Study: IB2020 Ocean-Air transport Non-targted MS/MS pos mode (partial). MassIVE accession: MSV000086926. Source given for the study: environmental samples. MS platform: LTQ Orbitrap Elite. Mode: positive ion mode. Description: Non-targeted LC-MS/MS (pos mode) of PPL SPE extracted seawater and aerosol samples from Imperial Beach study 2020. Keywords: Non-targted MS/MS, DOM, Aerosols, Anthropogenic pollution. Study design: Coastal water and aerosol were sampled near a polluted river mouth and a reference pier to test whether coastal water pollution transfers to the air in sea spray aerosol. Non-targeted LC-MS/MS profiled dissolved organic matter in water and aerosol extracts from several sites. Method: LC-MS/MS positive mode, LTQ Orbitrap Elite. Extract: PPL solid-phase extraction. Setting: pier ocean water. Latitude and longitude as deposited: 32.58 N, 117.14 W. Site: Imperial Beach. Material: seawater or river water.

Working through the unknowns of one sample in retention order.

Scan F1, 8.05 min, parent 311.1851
237.1116 / 100% C13H17O4+ (C4H10O lost) | 209.1167 / 56% C12H17O3+ | 255.1221 / 16% C13H19O5+ (C4H8 lost) | 238.1148 / 8% | 210.1199 / 4%
-> Likely formula C17H26O5 ([M+H]+, ion C17H27O5+). Estimated probability 0.82.

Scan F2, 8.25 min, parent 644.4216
257.1735 / 100% C14H25O4+ | 133.0858 / 10% | 423.7452 / 6% | 466.6541 / 5% | 200.1490 / 5% | 585.2114 / 5% | 137.9307 / 5% | 135.9197 / 5% | 580.7709 / 5% | 75.0697 / 5% | 291.2308 / 5% C19H31O2+ | 319.8173 / 5% | 363.7660 / 5% | 176.9574 / 5% | 63.0696 / 4% | 203.7691 / 4% | 103.8563 / 4% | 237.7785 / 4% | 110.0462 / 4% | 69.0434 / 4% | 54.9173 / 4%
-> Likely formula C30H58O13 ([M+NH4]+, ion C30H62NO13+). A better scan would help confirm this. Estimated probability 0.91.

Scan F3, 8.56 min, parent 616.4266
185.1528 / 100% C11H21O2+ | 171.1371 / 53% C10H19O2+ | 133.0851 / 34% | 319.1350 / 31% | 89.0591 / 30% C4H9O2+ | 320.1378 / 23% | 101.0590 / 18% C5H9O2+ | 488.3548 / 18% C26H50NO7+ | 145.0855 / 15% C7H13O3+ | 470.3450 / 15% C26H48NO6+ | 236.1476 / 14% C10H22NO5+ | 229.1438 / 11% | 391.1929 / 6% | 557.1596 / 6% | 392.1945 / 5% | 127.1116 / 5% C8H15O+ | 177.1120 / 5% C8H17O4+ | 495.2506 / 4% | 117.0546 / 4% C5H9O3+ | 87.0436 / 4% C4H7O2+
-> Best ion formula, uncertain: C29H62NO12+. A better scan would help confirm this. Estimated probability 0.71.
Structure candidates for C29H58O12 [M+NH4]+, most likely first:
  CCCCCCCCC(=O)OCCOCCOCCOCCOCCOCCOCCOCCOCCOCCO, p=0.39
  not listed, p=0.61

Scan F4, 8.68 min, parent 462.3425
462.3414 / 100% C24H48NO7+ precursor | 104.1066 / 46% C5H14NO+ | 132.1015 / 13% C6H14NO2+ | 105.1097 / 3%
-> Tentatively LDGCC 14:0, CCCCCCCCCCCCCC(=O)OCC(O)COC(OCC[N+](C)(C)C)C(=O)[O-] or a related isomer (C24H47NO7, [M+H]+). Estimated probability 0.63.
Structure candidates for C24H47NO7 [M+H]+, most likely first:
  LDGCC 14:0, CCCCCCCCCCCCCC(=O)OCC(O)COC(OCC[N+](C)(C)C)C(=O)[O-], p=0.63
  not listed, p=0.37

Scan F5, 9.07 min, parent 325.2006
237.1114 / 100% C13H17O4+ (C5H12O lost) | 209.1165 / 47% C12H17O3+ | 269.1375 / 15% C14H21O5+ (C4H8 lost) | 238.1147 / 11% | 210.1199 / 5%
-> Likely formula C18H28O5 ([M+H]+, ion C18H29O5+). Estimated probability 0.82.

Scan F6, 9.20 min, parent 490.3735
490.3725 / 100% C26H52NO7+ precursor | 104.1065 / 57% C5H14NO+ | 132.1015 / 16% C6H14NO2+ | 105.1097 / 3%
-> Likely LDGCC 16:0, CCCCCCCCCCCCCCCC(=O)OCC(O)COC(OCC[N+](C)(C)C)C(=O)[O-] or a close isomer (C26H51NO7, [M+H]+). Estimated probability 0.84.
Structure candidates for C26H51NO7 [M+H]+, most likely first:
  LDGCC 16:0, CCCCCCCCCCCCCCCC(=O)OCC(O)COC(OCC[N+](C)(C)C)C(=O)[O-], p=0.84
  not listed, p=0.16

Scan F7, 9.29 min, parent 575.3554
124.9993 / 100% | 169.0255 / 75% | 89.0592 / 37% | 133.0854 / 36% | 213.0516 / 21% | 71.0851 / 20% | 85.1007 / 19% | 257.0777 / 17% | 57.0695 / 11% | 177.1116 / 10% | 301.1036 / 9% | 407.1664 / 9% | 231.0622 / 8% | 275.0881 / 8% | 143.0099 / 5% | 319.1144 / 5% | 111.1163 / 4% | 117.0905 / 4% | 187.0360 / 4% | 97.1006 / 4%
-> By mass alone: 89.0592 C4H9O2+, 85.1007 C6H13+, 71.0851 C5H11+, 57.0695 C4H9+. Formula candidates: C31H52NaO8+, score 0.17.

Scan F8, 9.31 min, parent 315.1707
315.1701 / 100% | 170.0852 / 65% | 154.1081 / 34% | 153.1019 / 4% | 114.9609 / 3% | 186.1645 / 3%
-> By mass alone: 154.1081 C6H12N5+, 153.1019 C8H13N2O+.

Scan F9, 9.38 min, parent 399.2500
231.0619 / 100% C6H16O7P+ | 89.0591 / 98% C4H9O2+ | 133.0853 / 95% | 124.9992 / 75% C2H6O4P+ | 169.0253 / 44% C4H10O5P+ | 71.0850 / 34% C5H11+ | 85.1006 / 32% C6H13+ | 187.0359 / 22% C4H12O6P+ | 57.0694 / 19% C4H9+ | 98.9835 / 16% H4O4P+ | 143.0098 / 13% C2H8O5P+ | 399.2501 / 8% C18H40O7P+ precursor | 107.0696 / 7% C4H11O3+ | 232.0653 / 7% | 213.0515 / 7% C6H14O6P+ | 97.1006 / 6% C7H13+ | 134.0886 / 6% | 73.0643 / 6% C4H9O+ | 90.0623 / 4% | 117.0904 / 4% C6H13O2+
-> Tentatively 2-[2-(2-dodecoxyethoxy)ethoxy]ethyl dihydrogen phosphate, CCCCCCCCCCCCOCCOCCOCCOP(=O)(O)O or a related isomer (C18H39O7P, [M+H]+). Likely class: Organic phosphoric acids and derivatives. Estimated probability 0.51.
Structure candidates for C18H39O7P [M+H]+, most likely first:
  2-[2-(2-dodecoxyethoxy)ethoxy]ethyl dihydrogen phosphate, CCCCCCCCCCCCOCCOCCOCCOP(=O)(O)O, p=0.39
  not listed, p=0.61

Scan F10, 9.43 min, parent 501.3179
124.9992 / 100% C2H6O4P+ | 169.0254 / 86% C4H10O5P+ | 133.0853 / 85% | 319.1140 / 80% C10H24O9P+ | 89.0592 / 53% C4H9O2+ | 71.0851 / 29% C5H11+ | 85.1006 / 27% C6H13+ | 213.0514 / 23% C6H14O6P+ | 320.1172 / 17% | 257.0776 / 16% C8H18O7P+ | 275.0883 / 16% C8H20O8P+ | 231.0619 / 16% C6H16O7P+ | 57.0695 / 13% C4H9+ | 187.0358 / 12% C4H12O6P+ | 134.0887 / 11% | 177.1112 / 10% C8H17O4+ | 143.0097 / 8% C2H8O5P+ | 301.1032 / 7% C10H22O8P+ | 170.0287 / 7% | 107.0695 / 5% C4H11O3+ | 98.9835 / 5% H4O4P+ | 90.0623 / 4%
-> Tentatively CCCCCCCCCCCCCOCCOCCOCCOCCOCCOP(=O)(O)O or a related isomer (C23H49O9P, [M+H]+). Likely class: Organic phosphoric acids and derivatives. Estimated probability 0.51.
Structure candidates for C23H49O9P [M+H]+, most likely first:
  CCCCCCCCCCCCCOCCOCCOCCOCCOCCOP(=O)(O)O, p=0.21
  not listed, p=0.79

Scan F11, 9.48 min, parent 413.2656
231.0619 / 100% C6H16O7P+ | 133.0853 / 64% | 89.0591 / 44% C4H9O2+ | 124.9992 / 21% C2H6O4P+ | 169.0253 / 16% C4H10O5P+ | 71.0850 / 12% C5H11+ | 85.1006 / 10% C6H13+ | 232.0652 / 9% | 187.0359 / 8% C4H12O6P+ | 143.0097 / 7% C2H8O5P+ | 99.0434 / 6% C5H7O2+ | 57.0695 / 6% C4H9+ | 98.9835 / 5% H4O4P+ | 134.0886 / 5%
-> Tentatively 2-[2-(2-tridecoxyethoxy)ethoxy]ethyl dihydrogen phosphate, CCCCCCCCCCCCCOCCOCCOCCOP(=O)(O)O or a related isomer (C19H41O7P, [M+H]+). Likely class: Organic phosphoric acids and derivatives. Estimated probability 0.51.
Structure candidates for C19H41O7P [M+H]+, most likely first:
  2-[2-(2-tridecoxyethoxy)ethoxy]ethyl dihydrogen phosphate, CCCCCCCCCCCCCOCCOCCOCCOP(=O)(O)O, p=0.37
  CC(C)CCCCCCCCCCOCCOCCOCCOP(=O)(O)O, p=0.23
  CCCCCCCCCCCCCOP(=O)(O)OCCOCCOCCO, p=0.03
  not listed, p=0.37

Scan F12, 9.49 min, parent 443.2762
124.9993 / 100% C2H6O4P+ | 89.0591 / 90% C4H9O2+ | 169.0254 / 67% C4H10O5P+ | 133.0854 / 41% | 275.0882 / 40% C8H20O8P+ | 71.0851 / 22% C5H11+ | 85.1007 / 22% C6H13+ | 177.1115 / 19% C8H17O4+ | 231.0620 / 19% C6H16O7P+ | 187.0359 / 12% C4H12O6P+ | 213.0516 / 12% C6H14O6P+ | 57.0695 / 11% C4H9+ | 443.2763 / 8% C20H44O8P+ precursor | 98.9836 / 8% H4O4P+ | 257.0778 / 7% C8H18O7P+ | 107.0697 / 6% C4H11O3+ | 143.0098 / 6% C2H8O5P+ | 90.0624 / 4% | 73.0643 / 4% C4H9O+
-> Tentatively CCCCCCCCCCCCOCCOCCOCCOCCOP(=O)(O)O or a related isomer (C20H43O8P, [M+H]+). Likely class: Organic phosphoric acids and derivatives. Estimated probability 0.65.
Structure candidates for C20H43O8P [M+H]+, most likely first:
  CCCCCCCCCCCCOCCOCCOCCOCCOP(=O)(O)O, p=0.65
  not listed, p=0.35

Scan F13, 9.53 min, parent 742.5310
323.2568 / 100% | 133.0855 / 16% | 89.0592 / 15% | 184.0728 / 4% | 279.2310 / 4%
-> By mass alone: 89.0592 C4H9O2+.

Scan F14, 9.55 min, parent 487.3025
124.9992 / 100% C2H6O4P+ | 169.0254 / 71% C4H10O5P+ | 89.0591 / 55% C4H9O2+ | 133.0853 / 48% | 85.1006 / 20% C6H13+ | 71.0851 / 19% C5H11+ | 319.1140 / 18% C10H24O9P+ | 213.0515 / 16% C6H14O6P+ | 231.0621 / 11% C6H16O7P+ | 57.0695 / 10% C4H9+ | 257.0776 / 10% C8H18O7P+ | 275.0880 / 10% C8H20O8P+ | 177.1114 / 8% C8H17O4+ | 187.0359 / 7% C4H12O6P+ | 143.0098 / 5% C2H8O5P+ | 170.0288 / 5% | 107.0697 / 4% C4H11O3+ | 134.0886 / 4% | 73.0643 / 4% C4H9O+
-> Tentatively CCCCCCCCCCCCOCCOCCOCCOCCOCCOP(=O)(O)O or a related isomer (C22H47O9P, [M+H]+). Likely class: Organic phosphoric acids and derivatives. Estimated probability 0.66.
Structure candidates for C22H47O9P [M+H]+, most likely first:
  CCCCCCCCCCCCOCCOCCOCCOCCOCCOP(=O)(O)O, p=0.66
  not listed, p=0.34

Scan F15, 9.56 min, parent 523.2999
523.2983 / 100% C23H49NaO9P+ precursor | 443.3324 / 50% C23H48NaO6+ (HPO3 lost) | 323.0852 / 26% C10H21NaO8P+ | 444.3358 / 11% | 227.1996 / 8% C14H27O2+ | 381.2957 / 3% C21H42NaO4+ | 324.0884 / 3% | 505.2874 / 2% C23H47NaO8P+ (H2O lost)
-> Likely formula C23H49O9P ([M+Na]+, ion C23H49NaO9P+). Likely class: Organic phosphoric acids and derivatives. Estimated probability 0.84.
Structure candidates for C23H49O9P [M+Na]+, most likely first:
  CCCCCCCCCCCCCOCCOCCOCCOCCOCCOP(=O)(O)O, p=0.32
  CC(C)CCCCCCCCCCOCCOCCOCCOCCOCCOP(=O)(O)O (in silico), p=0.05
  not listed, p=0.63

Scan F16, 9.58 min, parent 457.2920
275.0880 / 100% C8H20O8P+ | 89.0591 / 62% C4H9O2+ | 124.9992 / 56% C2H6O4P+ | 169.0253 / 47% C4H10O5P+ | 133.0853 / 42% | 177.1114 / 25% C8H17O4+ | 71.0850 / 17% C5H11+ | 276.0913 / 14% | 85.1006 / 13% C6H13+ | 231.0619 / 13% C6H16O7P+ | 187.0358 / 12% C4H12O6P+ | 213.0513 / 9% C6H14O6P+ | 57.0695 / 8% C4H9+ | 257.0776 / 7% C8H18O7P+ | 98.9836 / 6% H4O4P+ | 107.0696 / 5% C4H11O3+ | 143.0098 / 4% C2H8O5P+ | 90.0623 / 4% | 457.2927 / 4% C21H46O8P+ precursor
-> Tentatively CCCCCCCCCCCCCOCCOCCOCCOCCOP(=O)(O)O or a related isomer (C21H45O8P, [M+H]+). Likely class: Organic phosphoric acids and derivatives. Estimated probability 0.51.
Structure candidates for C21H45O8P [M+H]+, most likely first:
  CCCCCCCCCCCCCOCCOCCOCCOCCOP(=O)(O)O, p=0.32
  CC(C)CCCCCCCCCCOCCOCCOCCOCCOP(=O)(O)O (in silico), p=0.03
  not listed, p=0.65

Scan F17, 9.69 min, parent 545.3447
124.9992 / 100% C2H6O4P+ | 169.0253 / 73% C4H10O5P+ | 89.0591 / 51% C4H9O2+ | 133.0853 / 45% | 363.1400 / 28% C12H28O10P+ | 71.0850 / 20% C5H11+ | 213.0515 / 18% C6H14O6P+ | 85.1006 / 18% C6H13+ | 177.1114 / 15% C8H17O4+ | 257.0775 / 14% C8H18O7P+ | 57.0695 / 10% C4H9+ | 231.0620 / 9% C6H16O7P+ | 275.0881 / 7% C8H20O8P+ | 301.1039 / 6% C10H22O8P+ | 187.0358 / 6% C4H12O6P+ | 319.1140 / 5% C10H24O9P+ | 143.0098 / 5% C2H8O5P+ | 364.1436 / 5% | 170.0287 / 4%
-> Tentatively CCCCCCCCCCCCCOCCOCCOCCOCCOCCOCCOP(=O)(O)O or a related isomer (C25H53O10P, [M+H]+). Likely class: Organic phosphoric acids and derivatives. Estimated probability 0.51.
Structure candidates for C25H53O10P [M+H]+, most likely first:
  CCCCCCCCCCCCCOCCOCCOCCOCCOCCOCCOP(=O)(O)O, p=0.18
  CC(C)CCCCCCCCCCOCCOCCOCCOCCOCCOCCOP(=O)(O)O, p=0.08
  not listed, p=0.74

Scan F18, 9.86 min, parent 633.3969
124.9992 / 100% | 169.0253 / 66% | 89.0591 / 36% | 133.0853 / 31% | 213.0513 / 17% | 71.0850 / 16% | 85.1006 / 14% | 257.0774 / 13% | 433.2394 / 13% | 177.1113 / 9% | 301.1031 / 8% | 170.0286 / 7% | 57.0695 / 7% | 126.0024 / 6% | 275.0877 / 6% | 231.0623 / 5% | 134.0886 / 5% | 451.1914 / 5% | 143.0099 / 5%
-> By mass alone: 89.0591 C4H9O2+, 85.1006 C6H13+, 71.0850 C5H11+, 57.0695 C4H9+. Formula candidates: C34H58NaO9+, score 0.24.

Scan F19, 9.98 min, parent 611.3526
611.3496 / 100% C27H57NaO11P+ precursor | 531.3845 / 82% C27H56NaO8+ (HPO3 lost) | 411.1376 / 40% C14H29NaO10P+ | 469.3487 / 7% C25H50NaO6+ | 367.1118 / 7% C12H25NaO9P+ | 593.3418 / 6% C27H55NaO10P+ (H2O lost) | 323.0851 / 5% | 532.3879 / 4% | 487.3562 / 4%
-> Best ion formula, uncertain: C27H57NaO11P+. Estimated probability 0.60.
Structure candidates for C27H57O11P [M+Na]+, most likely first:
  CCCCCCCCCCCCCOCCOCCOCCOCCOCCOCCOCCOP(=O)(O)O (in silico), p=0.14
  not listed, p=0.86
